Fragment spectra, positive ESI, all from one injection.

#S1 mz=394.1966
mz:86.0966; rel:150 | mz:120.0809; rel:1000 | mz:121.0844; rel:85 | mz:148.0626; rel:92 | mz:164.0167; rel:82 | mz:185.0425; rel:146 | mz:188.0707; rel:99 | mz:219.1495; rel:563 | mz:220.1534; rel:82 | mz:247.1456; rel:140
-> [M+H]+ of C19H27N3O6; a weak lead is Val-Phe-Glu, CC(C)C(N)C(=O)NC(Cc1ccccc1)C(=O)NC(CCC(=O)O)C(=O)O or something close to it. Likely class: Polypeptides. Estimated probability 0.66. It comes off at 2.1 min.
Fragment ions: 86.0966 C5H12N+ | 120.0809 C8H10N+ | 185.0425 C6H7N3O4+• | 188.0707 C11H10NO2+ | 219.1495 C13H19N2O+ | 247.1456 C14H19N2O2+
Ranked candidates for C19H27N3O6 [M+H]+: Val-Phe-Glu, CC(C)C(N)C(=O)NC(Cc1ccccc1)C(=O)NC(CCC(=O)O)C(=O)O 0.66 | Phe-Val-Glu, CC(C)C(NC(=O)C(N)Cc1ccccc1)C(=O)NC(CCC(=O)O)C(=O)O 0.04 | other 0.30

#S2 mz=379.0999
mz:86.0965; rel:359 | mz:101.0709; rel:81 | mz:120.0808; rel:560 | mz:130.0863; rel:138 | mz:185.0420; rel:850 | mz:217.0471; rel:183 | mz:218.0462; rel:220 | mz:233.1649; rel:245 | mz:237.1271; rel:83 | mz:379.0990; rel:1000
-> Precursor loses C6H10O5 to 217.0471. Small ions: 120.0808 C8H10N+, 101.0709 C4H9N2O+, 86.0965 C5H12N+. Often a marker: 120.0808 (phenylalanine immonium), 86.0965 (leucine or isoleucine immonium); isomers are possible. It comes off at 1.9 min.

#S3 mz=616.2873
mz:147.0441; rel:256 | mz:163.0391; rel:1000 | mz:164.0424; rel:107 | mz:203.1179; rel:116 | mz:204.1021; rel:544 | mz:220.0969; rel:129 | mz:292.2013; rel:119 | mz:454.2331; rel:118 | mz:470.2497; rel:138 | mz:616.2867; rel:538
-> C31H42N3O10+; most likely C31H41N3O10 as [M+H]+. No structure assigned. Estimated probability 0.78. It comes off at 2.1 min.
Fragment ions: 147.0441 C9H7O2+ | 163.0391 C9H7O3+ | 203.1179 C12H15N2O+ | 204.1021 C12H14NO2+ | 220.0969 C12H14NO3+ | 292.2013 C16H26N3O2+ | 454.2331 C25H32N3O5+ | 470.2497 C22H36N3O8+ | 616.2867 C31H42N3O10+ (precursor)

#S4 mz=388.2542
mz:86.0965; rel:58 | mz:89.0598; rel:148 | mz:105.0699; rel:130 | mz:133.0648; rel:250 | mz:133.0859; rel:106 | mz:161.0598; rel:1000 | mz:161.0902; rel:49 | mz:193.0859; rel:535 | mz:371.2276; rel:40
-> Likely Octaethylene glycol, OCCOCCOCCOCCOCCOCCOCCOCCO (C16H34O9, [M+NH4]+). Likely class: Organooxygen compounds. This scan alone may not settle the call. Estimated probability 0.83. It comes off at 2.0 min.
Fragment ions: 89.0598 C4H9O2+ | 105.0699 C8H9+ | 133.0648 C9H9O+ | 133.0859 C6H13O3+ | 161.0598 C10H9O2+ | 193.0859 C11H13O3+ | 371.2276 C16H35O9+ (loss of NH3)
Ranked candidates for C16H34O9 [M+NH4]+: Octaethylene glycol, OCCOCCOCCOCCOCCOCCOCCOCCO 0.83 | other 0.17

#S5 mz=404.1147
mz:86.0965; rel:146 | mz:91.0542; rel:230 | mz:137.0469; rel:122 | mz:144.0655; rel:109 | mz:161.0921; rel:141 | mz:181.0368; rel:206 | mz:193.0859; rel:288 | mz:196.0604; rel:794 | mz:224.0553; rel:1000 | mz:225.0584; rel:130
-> Small ions: 144.0655 C6H10NO3+, 91.0542 C7H7+, 86.0965 C5H12N+. Often a marker: 91.0542 (benzyl or tropylium); isomers are possible. It comes off at 2.0 min.

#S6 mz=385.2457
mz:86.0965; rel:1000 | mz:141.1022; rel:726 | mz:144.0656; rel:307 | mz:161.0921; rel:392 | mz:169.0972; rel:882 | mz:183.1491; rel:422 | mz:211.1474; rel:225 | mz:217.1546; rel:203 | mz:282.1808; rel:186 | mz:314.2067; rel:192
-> C18H33N4O5+; most likely C18H32N4O5 as [M+H]+. No structure assigned. This scan alone may not settle the call. Estimated probability 0.77. It comes off at 1.9 min.
Fragment ions: 86.0965 C5H12N+ | 141.1022 C7H13N2O+ | 144.0656 C6H10NO3+ | 161.0921 C6H13N2O3+ | 169.0972 C8H13N2O2+ | 183.1491 C10H19N2O+ | 211.1474 C16H19+ | 217.1546 C10H21N2O3+ | 282.1808 C14H24N3O3+ | 314.2067 C15H28N3O4+ (loss of C3H5NO)
Ranked candidates for C18H32N4O5 [M+H]+: CC(C)CC(NC(=O)C1CCCN1C(=O)C(N)C(C)C)C(=O)NCC(=O)O (in silico) 0.11 | CCC(C)C(NC(=O)C1CCCN1C(=O)C(N)C(C)C)C(=O)NCC(=O)O (in silico) 0.03 | other 0.86

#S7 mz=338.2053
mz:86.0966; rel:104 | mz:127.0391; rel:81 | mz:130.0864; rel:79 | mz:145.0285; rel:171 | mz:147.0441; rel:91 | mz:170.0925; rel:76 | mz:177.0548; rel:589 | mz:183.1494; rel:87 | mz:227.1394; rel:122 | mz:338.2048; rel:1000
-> C15H29N3NaO4+; most likely C15H29N3O4 as [M+Na]+. No structure assigned. Another ion of the same compound would help confirm this. Estimated probability 0.77. It comes off at 2.1 min.
Fragment ions: 86.0966 C5H12N+ | 127.0391 C6H7O3+ | 130.0864 C6H12NO2+ | 145.0285 C9H5O2+ | 147.0441 C9H7O2+ | 170.0925 C7H12N3O2+ | 177.0548 C10H9O3+ | 183.1494 C10H19N2O+ | 338.2048 C15H29N3NaO4+ (precursor)

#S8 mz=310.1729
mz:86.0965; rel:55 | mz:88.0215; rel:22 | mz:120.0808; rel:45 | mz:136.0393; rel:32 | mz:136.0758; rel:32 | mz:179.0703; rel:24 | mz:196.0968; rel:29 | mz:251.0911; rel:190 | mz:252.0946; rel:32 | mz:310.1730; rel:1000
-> Ion formula C13H25N3NaO4+; adduct and structure open. Another ion of the same compound would help confirm this. It comes off at 1.9 min.

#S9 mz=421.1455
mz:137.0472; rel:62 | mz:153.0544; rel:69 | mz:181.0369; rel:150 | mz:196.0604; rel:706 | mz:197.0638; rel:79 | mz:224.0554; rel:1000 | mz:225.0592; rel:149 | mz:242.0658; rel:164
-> [M+NH4]+ of C16H21NO11; probably COc1ccc2c(c1OC)OC(OC1OC(CO)C(O)C(O)C1O)C(=O)N2O or a near isomer. Likely class: Organooxygen compounds. Estimated probability 0.72. It comes off at 2.0 min.
Fragment ions: 153.0544 C8H9O3+ | 181.0369 C8H7NO4+• | 196.0604 C9H10NO4+ | 224.0554 C10H10NO5+ | 242.0658 C10H12NO6+
Ranked candidates for C16H21NO11 [M+NH4]+: COc1ccc2c(c1OC)OC(OC1OC(CO)C(O)C(O)C1O)C(=O)N2O 0.72 | other 0.28

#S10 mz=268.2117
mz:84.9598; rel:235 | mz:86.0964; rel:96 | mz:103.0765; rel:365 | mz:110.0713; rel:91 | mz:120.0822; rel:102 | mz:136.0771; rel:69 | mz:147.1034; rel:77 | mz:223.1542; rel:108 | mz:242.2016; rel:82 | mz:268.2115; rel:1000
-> Ion formula probably C12H30NO5+. This scan alone may not settle the call. It comes off at 2.0 min.

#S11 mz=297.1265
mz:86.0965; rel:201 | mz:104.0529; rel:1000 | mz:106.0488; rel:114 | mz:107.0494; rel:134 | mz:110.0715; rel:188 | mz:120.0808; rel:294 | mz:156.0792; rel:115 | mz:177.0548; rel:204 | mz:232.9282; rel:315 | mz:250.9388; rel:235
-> [M+H]+ of C14H20N2O3S; a weak lead is H-Met-Phe-OH, CSCCC(N)C(=O)NC(Cc1ccccc1)C(=O)O or something close to it. Likely class: Carboxylic acids and derivatives. Estimated probability 0.63. It comes off at 2.1 min.
Fragment ions: 86.0965 C5H12N+ | 104.0529 C4H10NS+ | 106.0488 C3H8NO3+ | 107.0494 C7H7O+ | 120.0808 C8H10N+ | 177.0548 C10H9O3+
Ranked candidates for C14H20N2O3S [M+H]+: H-Met-Phe-OH, CSCCC(N)C(=O)NC(Cc1ccccc1)C(=O)O 0.63 | other 0.37

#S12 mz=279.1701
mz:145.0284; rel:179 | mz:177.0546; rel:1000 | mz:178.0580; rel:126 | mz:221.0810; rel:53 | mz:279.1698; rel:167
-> Ion formula probably C15H23N2O3+. Likely class: Cinnamic acids and derivatives. Estimated probability 0.90. It comes off at 1.9 min.
Fragment ions: 145.0284 C9H5O2+ | 177.0546 C10H9O3+ | 279.1698 C15H23N2O3+ (precursor)

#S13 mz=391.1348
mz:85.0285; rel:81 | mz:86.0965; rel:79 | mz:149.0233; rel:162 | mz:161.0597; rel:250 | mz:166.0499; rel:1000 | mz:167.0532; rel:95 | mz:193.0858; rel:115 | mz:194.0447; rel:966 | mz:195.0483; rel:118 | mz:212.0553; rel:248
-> [M+NH4]+ of C15H19NO10; probably DIMBOA + O-Hex, COc1ccc2c(c1)OC(OC1OC(CO)C(O)C(O)C1O)C(=O)N2O or a near isomer. Likely class: Organooxygen compounds. Estimated probability 0.88. It comes off at 2.0 min.
Fragment ions: 85.0285 C4H5O2+ | 86.0965 C5H12N+ | 149.0233 C8H5O3+ | 161.0597 C10H9O2+ | 166.0499 C8H8NO3+ | 193.0858 C11H13O3+ | 194.0447 C9H8NO4+ | 212.0553 C9H10NO5+
Ranked candidates for C15H19NO10 [M+NH4]+: DIMBOA + O-Hex, COc1ccc2c(c1)OC(OC1OC(CO)C(O)C(O)C1O)C(=O)N2O 0.88 | other 0.12

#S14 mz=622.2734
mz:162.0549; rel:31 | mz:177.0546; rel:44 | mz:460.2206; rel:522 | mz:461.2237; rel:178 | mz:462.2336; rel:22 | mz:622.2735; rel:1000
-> C31H41N3NaO9+; most likely C31H41N3O9 as [M+Na]+. No structure assigned. Estimated probability 0.87. It comes off at 2.1 min.
Fragment ions: 162.0549 C9H8NO2+ | 177.0546 C10H9O3+ | 460.2206 C25H31N3NaO4+ | 622.2735 C31H41N3NaO9+ (precursor)
Ranked candidates for C31H41N3O9 [M+Na]+: O=C1CC(c2ccc(OC3OC(CO)C(O)C(O)C3O)cc2)NCCCCN(C(=O)C=Cc2ccc(O)cc2)CCCN1 (in silico) 0.09 | NCCCNCCCC(C(=O)C=Cc1ccc(O)cc1)N(C(=O)C=Cc1ccc(O)cc1)C1OC(CO)C(O)C(O)C1O 0.09 | O=C(C=Cc1ccc(O)cc1)NCCCCNCCCNC(=O)C=Cc1ccc(OC2OC(CO)C(O)C(O)C2O)cc1 (in silico) 0.03 | O=C(C=Cc1ccc(OC2OC(CO)C(O)C(O)C2O)cc1)NCCCCNCCCNC(=O)C=Cc1ccc(O)cc1 (in silico) 0.03 | other 0.76

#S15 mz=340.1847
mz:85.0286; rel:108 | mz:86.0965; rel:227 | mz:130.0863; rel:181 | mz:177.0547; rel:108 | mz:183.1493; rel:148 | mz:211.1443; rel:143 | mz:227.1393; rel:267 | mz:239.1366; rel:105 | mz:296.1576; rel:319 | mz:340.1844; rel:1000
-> Ion formula probably C14H27N3NaO5+. Another ion of the same compound would help confirm this. Estimated probability 0.71. It comes off at 2.0 min.
Fragment ions: 85.0286 C4H5O2+ | 86.0965 C5H12N+ | 130.0863 C6H12NO2+ | 177.0547 C10H9O3+ | 183.1493 C10H19N2O+ | 211.1443 C11H19N2O2+ | 227.1393 C11H19N2O3+ | 239.1366 C10H20N2NaO3+ | 296.1576 C12H23N3NaO4+ (loss of C2H4O) | 340.1844 C14H27N3NaO5+ (precursor)

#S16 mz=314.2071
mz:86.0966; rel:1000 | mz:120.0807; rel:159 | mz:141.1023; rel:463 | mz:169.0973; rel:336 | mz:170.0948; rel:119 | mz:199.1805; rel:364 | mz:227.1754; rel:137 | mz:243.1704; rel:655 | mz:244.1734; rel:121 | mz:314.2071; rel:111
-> C15H28N3O4+; most likely C15H27N3O4 as [M+H]+. No structure assigned. Estimated probability 0.85. It comes off at 2.1 min.
Fragment ions: 86.0966 C5H12N+ | 120.0807 C8H10N+ | 141.1023 C7H13N2O+ | 169.0973 C8H13N2O2+ | 199.1805 C11H23N2O+ | 227.1754 C12H23N2O2+ (loss of C3H5NO2) | 243.1704 C12H23N2O3+ (loss of C3H5NO) | 314.2071 C15H28N3O4+ (precursor)

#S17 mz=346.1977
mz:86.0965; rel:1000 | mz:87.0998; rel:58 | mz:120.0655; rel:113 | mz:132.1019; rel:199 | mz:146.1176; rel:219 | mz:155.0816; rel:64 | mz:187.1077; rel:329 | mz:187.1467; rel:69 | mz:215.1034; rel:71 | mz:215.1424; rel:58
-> Small ions: 120.0655 C4H10NO3+, 86.0965 C5H12N+. Often a marker: 86.0965 (leucine or isoleucine immonium); isomers are possible. Formula candidates: C15H28N3O6+ 0.49. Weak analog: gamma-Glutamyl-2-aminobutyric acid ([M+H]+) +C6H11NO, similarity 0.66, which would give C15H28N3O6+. It comes off at 2.0 min.

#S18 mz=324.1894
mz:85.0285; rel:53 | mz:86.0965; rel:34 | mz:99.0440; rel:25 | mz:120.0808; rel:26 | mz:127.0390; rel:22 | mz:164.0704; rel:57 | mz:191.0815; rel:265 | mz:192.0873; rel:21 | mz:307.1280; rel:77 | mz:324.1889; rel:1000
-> Ion formula C14H27N3NaO4+; adduct and structure open. Another ion of the same compound would help confirm this. It comes off at 2.0 min.

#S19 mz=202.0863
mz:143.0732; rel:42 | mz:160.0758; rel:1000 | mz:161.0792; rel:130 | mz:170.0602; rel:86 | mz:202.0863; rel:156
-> Ion formula probably C12H12NO2+. Estimated probability 0.68. It comes off at 2.1 min.
Fragment ions: 160.0758 C10H10NO+ (loss of C2H2O) | 170.0602 C11H8NO+ (loss of CH4O) | 202.0863 C12H12NO2+ (precursor)
Ranked candidates for C12H13NO3 [M+H-H2O]+: methyl 3-hydroxy-3-(1H-indol-3-yl)propanoate, COC(=O)CC(O)c1c[nH]c2ccccc12 0.16 | other 0.84

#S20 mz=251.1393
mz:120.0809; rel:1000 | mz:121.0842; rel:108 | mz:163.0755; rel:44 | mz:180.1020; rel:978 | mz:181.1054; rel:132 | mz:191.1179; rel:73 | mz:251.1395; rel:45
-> [M+H]+ of C13H18N2O3; a weak lead is COC(=O)C(Cc1ccccc1)NC(=O)C(C)N or something close to it. Likely class: Carboxylic acids and derivatives. Estimated probability 0.62. It comes off at 2.0 min.
Fragment ions: 120.0809 C8H10N+ | 163.0755 C10H11O2+ (loss of C3H8N2O) | 180.1020 C10H14NO2+ (loss of C3H5NO) | 191.1179 C11H15N2O+ (loss of C2H4O2) | 251.1395 C13H19N2O3+ (precursor)
Ranked candidates for C13H18N2O3 [M+H]+: COC(=O)C(Cc1ccccc1)NC(=O)C(C)N 0.62 | other 0.38

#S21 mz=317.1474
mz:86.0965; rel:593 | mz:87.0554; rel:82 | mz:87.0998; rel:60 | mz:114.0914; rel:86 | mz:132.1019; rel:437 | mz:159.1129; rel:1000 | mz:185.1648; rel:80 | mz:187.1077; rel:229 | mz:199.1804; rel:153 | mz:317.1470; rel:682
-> Small ions: 87.0554 C3H7N2O+, 86.0965 C5H12N+. Often a marker: 86.0965 (leucine or isoleucine immonium); isomers are possible. It comes off at 1.9 min.

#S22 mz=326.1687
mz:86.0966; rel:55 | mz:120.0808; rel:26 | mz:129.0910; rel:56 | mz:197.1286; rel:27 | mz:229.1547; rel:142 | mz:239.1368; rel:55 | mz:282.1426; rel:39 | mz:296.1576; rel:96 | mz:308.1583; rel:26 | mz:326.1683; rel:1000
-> C13H25N3NaO5+; most likely C13H25N3O5 as [M+Na]+. No structure assigned. Likely class: Polypeptides. Another ion of the same compound would help confirm this. Estimated probability 0.84. It comes off at 1.9 min.
Fragment ions: 86.0966 C5H12N+ | 120.0808 C8H10N+ | 129.0910 C7H13O2+ | 197.1286 C10H17N2O2+ | 229.1547 C11H21N2O3+ (loss of C2H4NNaO2) | 239.1368 C10H20N2NaO3+ (loss of C3H5NO2) | 282.1426 C11H21N3NaO4+ (loss of C2H4O) | 296.1576 C12H23N3NaO4+ (loss of CH2O) | 308.1583 C13H23N3NaO4+ (loss of H2O) | 326.1683 C13H25N3NaO5+ (precursor)

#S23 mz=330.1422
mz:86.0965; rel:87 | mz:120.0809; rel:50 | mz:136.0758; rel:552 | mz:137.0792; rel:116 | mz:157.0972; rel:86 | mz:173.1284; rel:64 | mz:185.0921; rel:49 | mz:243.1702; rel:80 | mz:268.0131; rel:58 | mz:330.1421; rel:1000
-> Small ions: 120.0809 C8H10N+, 86.0965 C5H12N+. Often a marker: 86.0965 (leucine or isoleucine immonium); isomers are possible. Formula candidates: C10H25N3O7P+ 0.30; C17H20N3O4+ 0.19. It comes off at 2.0 min.

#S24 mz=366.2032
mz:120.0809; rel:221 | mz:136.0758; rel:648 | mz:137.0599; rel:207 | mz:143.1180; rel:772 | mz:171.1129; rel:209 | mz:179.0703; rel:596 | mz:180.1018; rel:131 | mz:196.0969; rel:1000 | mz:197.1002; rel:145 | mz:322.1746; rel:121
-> C18H28N3O5+; most likely C18H27N3O5 as [M+H]+. No structure assigned. Estimated probability 0.85. It comes off at 2.1 min.
Fragment ions: 120.0809 C8H10N+ | 136.0758 C8H10NO+ | 137.0599 C8H9O2+ | 143.1180 C7H15N2O+ | 171.1129 C8H15N2O2+ | 179.0703 C10H11O3+ | 180.1018 C10H14NO2+ | 196.0969 C10H14NO3+ | 322.1746 C16H24N3O4+ (loss of C2H4O)

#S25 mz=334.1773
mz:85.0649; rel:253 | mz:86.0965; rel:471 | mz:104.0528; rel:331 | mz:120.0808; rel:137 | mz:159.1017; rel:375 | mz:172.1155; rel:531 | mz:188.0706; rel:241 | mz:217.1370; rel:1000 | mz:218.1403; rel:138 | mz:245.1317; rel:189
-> Ion formula probably C14H28N3O4S+. The call may need more than this one scan. Estimated probability 0.63. It comes off at 1.9 min.
Fragment ions: 85.0649 C5H9O+ | 86.0965 C5H12N+ | 104.0528 C4H10NS+ | 120.0808 C8H10N+ | 159.1017 C8H15O3+ | 172.1155 C9H18NS+ | 217.1370 C10H21N2OS+ | 245.1317 C11H21N2O2S+ (loss of C3H7NO2)

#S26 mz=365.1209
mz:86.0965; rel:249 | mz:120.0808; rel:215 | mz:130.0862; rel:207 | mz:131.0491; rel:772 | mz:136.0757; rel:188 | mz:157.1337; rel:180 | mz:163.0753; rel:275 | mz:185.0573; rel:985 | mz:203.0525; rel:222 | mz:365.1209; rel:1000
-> Precursor loses C6H12O6 to 185.0573. Small ions: 120.0808 C8H10N+, 86.0965 C5H12N+. Often a marker: 120.0808 (phenylalanine immonium), 86.0965 (leucine or isoleucine immonium); isomers are possible. It comes off at 1.9 min.

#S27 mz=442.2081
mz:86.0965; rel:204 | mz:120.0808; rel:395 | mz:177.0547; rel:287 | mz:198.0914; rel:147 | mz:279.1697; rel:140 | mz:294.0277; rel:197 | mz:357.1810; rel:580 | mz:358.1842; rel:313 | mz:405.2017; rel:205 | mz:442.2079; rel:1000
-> Small ions: 120.0808 C8H10N+, 86.0965 C5H12N+. Often a marker: 120.0808 (phenylalanine immonium), 86.0965 (leucine or isoleucine immonium); isomers are possible. It comes off at 1.9 min.

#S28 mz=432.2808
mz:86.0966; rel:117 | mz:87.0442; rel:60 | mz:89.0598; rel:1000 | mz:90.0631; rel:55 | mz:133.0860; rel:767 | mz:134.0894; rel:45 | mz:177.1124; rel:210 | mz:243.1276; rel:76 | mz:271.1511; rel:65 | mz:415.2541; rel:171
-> Likely Nonaethylene glycol, OCCOCCOCCOCCOCCOCCOCCOCCOCCO (C18H38O10, [M+NH4]+). Likely class: Organooxygen compounds. Estimated probability 0.85. It comes off at 2.1 min.
Fragment ions: 87.0442 C4H7O2+ | 89.0598 C4H9O2+ | 133.0860 C6H13O3+ | 177.1124 C8H17O4+ | 415.2541 C18H39O10+ (loss of NH3)
Ranked candidates for C18H38O10 [M+NH4]+: Nonaethylene glycol, OCCOCCOCCOCCOCCOCCOCCOCCOCCO 0.85 | other 0.15

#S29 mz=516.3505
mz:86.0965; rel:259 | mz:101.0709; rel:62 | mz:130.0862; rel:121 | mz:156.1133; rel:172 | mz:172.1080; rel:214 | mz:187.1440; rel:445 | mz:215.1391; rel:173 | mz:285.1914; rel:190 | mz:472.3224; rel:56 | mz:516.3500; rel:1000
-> C23H46N7O6+; most likely C23H45N7O6 as [M+H]+. No structure assigned. Estimated probability 0.81. It comes off at 1.9 min.
Fragment ions: 86.0965 C5H12N+ | 101.0709 C4H9N2O+ | 130.0862 C6H12NO2+ | 156.1133 C7H14N3O+ | 172.1080 C7H14N3O2+ | 187.1440 C9H19N2O2+ | 215.1391 C10H19N2O3+ | 285.1914 C13H25N4O3+ | 472.3224 C21H42N7O5+ (loss of C2H4O) | 516.3500 C23H46N7O6+ (precursor)

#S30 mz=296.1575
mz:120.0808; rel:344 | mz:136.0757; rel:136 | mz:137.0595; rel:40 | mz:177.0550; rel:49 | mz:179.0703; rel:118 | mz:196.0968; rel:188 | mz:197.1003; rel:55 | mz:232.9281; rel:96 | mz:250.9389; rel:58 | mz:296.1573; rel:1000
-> C12H23N3NaO4+; most likely C12H23N3O4 as [M+Na]+. No structure assigned. Another ion of the same compound would help confirm this. Estimated probability 0.87. It comes off at 1.9 min.
Fragment ions: 120.0808 C8H10N+ | 136.0757 C8H10NO+ | 137.0595 C8H9O2+ | 179.0703 C10H11O3+ | 196.0968 C10H14NO3+ | 296.1573 C12H23N3NaO4+ (precursor)

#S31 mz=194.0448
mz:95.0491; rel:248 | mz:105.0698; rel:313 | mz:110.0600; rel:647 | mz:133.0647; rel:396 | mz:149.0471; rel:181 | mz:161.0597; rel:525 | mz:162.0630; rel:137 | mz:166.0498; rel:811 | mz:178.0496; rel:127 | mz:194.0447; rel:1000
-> Ion formula C9H8NO4+; adduct and structure open. Estimated probability 0.90. It comes off at 2.0 min.
Fragment ions: 95.0491 C6H7O+ (loss of C3HNO3) | 110.0600 C6H8NO+ (loss of C3O3) | 149.0471 C8H7NO2+• | 166.0498 C8H8NO3+ (loss of CO) | 194.0447 C9H8NO4+ (precursor)
Ranked candidates: DIMBOA, COc1ccc2c(c1)OC(O)C(=O)N2O as [M+H-H2O]+ 0.30 | 6-methoxy-2-oxo-1,3-benzoxazole-3-carbaldehyde, COc1ccc2c(c1)oc(=O)n2C=O as [M+H]+ 0.05 | other 0.65

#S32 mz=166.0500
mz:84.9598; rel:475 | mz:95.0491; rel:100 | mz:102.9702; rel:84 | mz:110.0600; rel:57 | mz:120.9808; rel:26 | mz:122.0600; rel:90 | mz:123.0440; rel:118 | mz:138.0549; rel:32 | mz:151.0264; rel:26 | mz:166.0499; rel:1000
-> Ion formula C8H8NO3+; adduct and structure open. May be an in-source fragment. It comes off at 2.0 min.

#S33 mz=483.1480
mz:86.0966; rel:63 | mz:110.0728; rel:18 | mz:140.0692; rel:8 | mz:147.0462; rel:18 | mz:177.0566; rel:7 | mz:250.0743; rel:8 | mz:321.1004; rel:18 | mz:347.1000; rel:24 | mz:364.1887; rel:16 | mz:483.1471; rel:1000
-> Small ions: 86.0966 C5H12N+. Often a marker: 86.0966 (leucine or isoleucine immonium); isomers are possible. It comes off at 2.1 min.

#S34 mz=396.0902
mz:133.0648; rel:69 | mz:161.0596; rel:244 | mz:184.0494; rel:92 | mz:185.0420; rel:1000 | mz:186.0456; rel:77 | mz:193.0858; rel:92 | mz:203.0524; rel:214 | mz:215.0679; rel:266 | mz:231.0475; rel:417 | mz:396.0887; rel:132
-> [M+Na]+ of C15H19NO10; a weak lead is DIMBOA + O-Hex, COc1ccc2c(c1)OC(OC1OC(CO)C(O)C(O)C1O)C(=O)N2O or something close to it. This scan alone may not settle the call. Estimated probability 0.58. It comes off at 2.0 min.
Fragment ions: 133.0648 C9H9O+ | 161.0596 C10H9O2+ | 185.0420 C6H10NaO5+ | 193.0858 C11H13O3+ | 203.0524 C6H12NaO6+ | 215.0679 C11H12NaO3+ | 231.0475 C7H12NaO7+ | 396.0887 C15H19NNaO10+ (precursor)
Ranked candidates for C15H19NO10 [M+Na]+: DIMBOA + O-Hex, COc1ccc2c(c1)OC(OC1OC(CO)C(O)C(O)C1O)C(=O)N2O 0.58 | O=C1C(OC2OC(CO)C(O)C(O)C2O)Oc2cc(CO)ccc2N1O 0.04 | other 0.38

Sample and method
Organism: Zea mays with Bacillus subtilis
Mass spectrometer: Q-Exactive
Study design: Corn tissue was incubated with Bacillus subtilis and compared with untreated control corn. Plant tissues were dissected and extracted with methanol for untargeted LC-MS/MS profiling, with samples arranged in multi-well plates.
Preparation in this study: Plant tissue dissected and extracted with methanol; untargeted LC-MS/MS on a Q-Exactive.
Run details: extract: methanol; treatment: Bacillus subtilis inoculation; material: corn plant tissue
Dataset: Corn-Bacillus Interaction V
Repository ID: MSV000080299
